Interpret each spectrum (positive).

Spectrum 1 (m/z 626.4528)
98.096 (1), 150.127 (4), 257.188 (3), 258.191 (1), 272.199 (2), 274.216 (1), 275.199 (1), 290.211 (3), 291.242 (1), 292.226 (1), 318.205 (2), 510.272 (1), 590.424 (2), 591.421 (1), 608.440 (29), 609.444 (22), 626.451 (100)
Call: Best ion formula, uncertain: C37H60N3O5+. It comes off at 439 s.
Fragment ions: 150.127 C10H16N+; 257.188 C18H25O+; 272.199 C18H26NO+; 290.211 C18H28NO2+; 318.205 C19H28NO3+; 608.440 C37H58N3O4+ (loss of H2O); 626.451 C37H60N3O5+ (precursor)

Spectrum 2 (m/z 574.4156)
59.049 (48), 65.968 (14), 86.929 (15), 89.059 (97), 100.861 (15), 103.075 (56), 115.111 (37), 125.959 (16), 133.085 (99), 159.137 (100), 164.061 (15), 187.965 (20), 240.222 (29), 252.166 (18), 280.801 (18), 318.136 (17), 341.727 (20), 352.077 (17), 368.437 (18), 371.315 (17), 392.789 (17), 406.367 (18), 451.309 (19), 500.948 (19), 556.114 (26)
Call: Likely formula C27H56O11 ([M+NH4]+, ion C27H60NO11+). Class: Organooxygen compounds. This scan alone may not settle the call. It comes off at 452 s.
Fragment ions: 59.049 C3H7O+; 89.059 C4H9O2+; 103.075 C5H11O2+; 115.111 C7H15O+; 133.085 C6H13O3+; 159.137 C9H19O2+; 164.061 C13H8+•; 406.367 C26H48NO2+

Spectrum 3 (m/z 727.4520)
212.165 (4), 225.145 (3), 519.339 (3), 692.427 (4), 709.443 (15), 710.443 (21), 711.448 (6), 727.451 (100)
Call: Best ion formula, uncertain: C41H63N2O9+. This scan alone may not settle the call. It comes off at 446 s.

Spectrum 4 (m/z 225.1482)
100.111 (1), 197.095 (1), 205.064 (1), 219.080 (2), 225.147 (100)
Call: Composition C13H21O3+; not identified further. This scan alone may not settle the call. It comes off at 446 s.

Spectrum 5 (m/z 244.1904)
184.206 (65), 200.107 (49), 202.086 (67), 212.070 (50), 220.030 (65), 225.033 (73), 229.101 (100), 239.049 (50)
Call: Composition C13H26NO3+; not identified further. This scan alone may not settle the call. It comes off at 437 s.

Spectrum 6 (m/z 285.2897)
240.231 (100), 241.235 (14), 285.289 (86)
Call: Likely formula C17H36N2O ([M+H]+, ion C17H37N2O+). It comes off at 448 s.
Fragment ions: 240.231 C15H30NO+ (loss of C2H7N); 285.289 C17H37N2O+ (precursor)
Structure candidates for C17H36N2O [M+H]+, most likely first: N-[3-(Dimethylamino)propyl]dodecanamide, CCCCCCCCCCCC(=O)NCCCN(C)C 0.28; N-[2-(dimethylamino)ethyl]tridecanamide, CCCCCCCCCCCCC(=O)NCCN(C)C 0.05; N-[3-(ethylamino)propyl]dodecanamide, CCCCCCCCCCCC(=O)NCCCNCC 0.04; not listed 0.63

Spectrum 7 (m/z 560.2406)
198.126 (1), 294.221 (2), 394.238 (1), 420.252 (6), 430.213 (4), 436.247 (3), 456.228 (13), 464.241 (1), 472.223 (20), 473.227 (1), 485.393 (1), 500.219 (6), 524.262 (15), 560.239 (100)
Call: Losses from the precursor: HCl to 524.262, C2H4O2 to 500.219. No confident formula. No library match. It comes off at 442 s.

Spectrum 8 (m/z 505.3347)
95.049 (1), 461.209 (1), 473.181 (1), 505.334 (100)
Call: Composition C24H50NaO9+; not identified further. This ion alone may not settle the call. It comes off at 438 s.

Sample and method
Source given for the study: environmental samples
Mass spectrometer: LTQ Orbitrap Elite
Extract: PPL solid-phase extraction
Latitude and longitude as deposited: 32.54 N, 117.13 W
Method: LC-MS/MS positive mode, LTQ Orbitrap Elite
Setting: surf zone
Material: seawater or river water
Site: Border Field
Study: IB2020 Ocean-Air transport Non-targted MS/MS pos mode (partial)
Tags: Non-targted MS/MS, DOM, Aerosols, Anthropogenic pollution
